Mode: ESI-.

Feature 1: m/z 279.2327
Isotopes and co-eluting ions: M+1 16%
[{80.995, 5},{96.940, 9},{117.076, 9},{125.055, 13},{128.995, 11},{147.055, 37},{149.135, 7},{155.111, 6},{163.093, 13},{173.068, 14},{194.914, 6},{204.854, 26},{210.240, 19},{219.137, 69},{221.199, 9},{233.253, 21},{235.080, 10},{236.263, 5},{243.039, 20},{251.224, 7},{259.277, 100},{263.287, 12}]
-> Ion formula probably C18H31O2-. Some main peaks are unassigned, so the spectrum may be mixed. Retention 4712 s. Collision energy 35.

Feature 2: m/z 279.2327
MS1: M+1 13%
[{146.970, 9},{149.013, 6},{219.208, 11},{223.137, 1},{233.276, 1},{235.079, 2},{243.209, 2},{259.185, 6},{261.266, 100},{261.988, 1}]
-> Ion formula probably C18H31O2-. Some main peaks are unassigned, so the spectrum may be mixed. Retention 4715 s. Collision energy 35.

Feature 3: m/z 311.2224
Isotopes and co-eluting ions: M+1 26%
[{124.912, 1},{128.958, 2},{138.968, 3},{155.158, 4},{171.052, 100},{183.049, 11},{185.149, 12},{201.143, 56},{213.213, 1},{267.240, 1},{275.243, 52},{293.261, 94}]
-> Ion formula probably C18H31O4-. Some main peaks are unassigned, so the spectrum may be mixed. Retention 4722 s. Collision energy 35.

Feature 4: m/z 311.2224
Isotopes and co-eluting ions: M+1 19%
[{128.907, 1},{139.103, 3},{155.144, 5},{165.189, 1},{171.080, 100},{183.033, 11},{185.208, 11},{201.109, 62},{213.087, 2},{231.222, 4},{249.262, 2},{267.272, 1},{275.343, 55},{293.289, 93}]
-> Ion formula probably C18H31O4-. Some main peaks are unassigned, so the spectrum may be mixed. Retention 4724 s. Collision energy 35.

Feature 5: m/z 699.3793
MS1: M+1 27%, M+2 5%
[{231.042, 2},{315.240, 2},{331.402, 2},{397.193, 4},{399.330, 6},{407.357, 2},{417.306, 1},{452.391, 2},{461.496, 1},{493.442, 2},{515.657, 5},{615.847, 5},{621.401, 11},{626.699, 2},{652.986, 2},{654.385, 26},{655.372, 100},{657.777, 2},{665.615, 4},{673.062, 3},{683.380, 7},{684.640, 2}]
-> Unassigned. Retention 4738 s. Collision energy 35.

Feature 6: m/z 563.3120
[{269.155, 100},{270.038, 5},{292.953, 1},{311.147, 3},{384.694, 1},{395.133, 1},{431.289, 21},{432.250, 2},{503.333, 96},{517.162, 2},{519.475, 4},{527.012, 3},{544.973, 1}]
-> Ranked ion formulas (unconfirmed): C25H47N4O8S-, score 0.34. The spectrum may be mixed. Retention 4748 s. Collision energy 35.

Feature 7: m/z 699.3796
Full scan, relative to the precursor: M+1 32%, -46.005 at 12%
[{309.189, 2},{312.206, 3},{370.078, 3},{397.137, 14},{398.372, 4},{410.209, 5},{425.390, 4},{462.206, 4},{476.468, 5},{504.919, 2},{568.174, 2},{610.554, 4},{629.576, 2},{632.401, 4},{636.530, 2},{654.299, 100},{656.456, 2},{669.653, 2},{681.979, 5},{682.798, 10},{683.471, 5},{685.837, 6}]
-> Ion formula probably C32H59O16-. Some main peaks are unassigned, so the spectrum may be mixed. Retention 4759 s. Collision energy 35.

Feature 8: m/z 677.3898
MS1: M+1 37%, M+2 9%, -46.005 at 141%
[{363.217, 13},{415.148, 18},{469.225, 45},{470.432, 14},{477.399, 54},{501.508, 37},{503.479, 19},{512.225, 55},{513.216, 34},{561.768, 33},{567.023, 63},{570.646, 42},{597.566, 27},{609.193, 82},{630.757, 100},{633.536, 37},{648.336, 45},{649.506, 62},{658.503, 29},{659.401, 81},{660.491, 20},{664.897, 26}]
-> Ion formula probably C37H57O11-. Some main peaks are unassigned, so the spectrum may be mixed. Retention 4822 s. Collision energy 35.

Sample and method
Listed for the study as a whole: Petroselinum crispum, blank sample
MS platform: LTQ-FT (Thermo Fisher Scientific)
Run details: tissue: root; cultivar: Paramount; organism: Petroselinum crispum
Dataset: LC-MS analysis of parsley
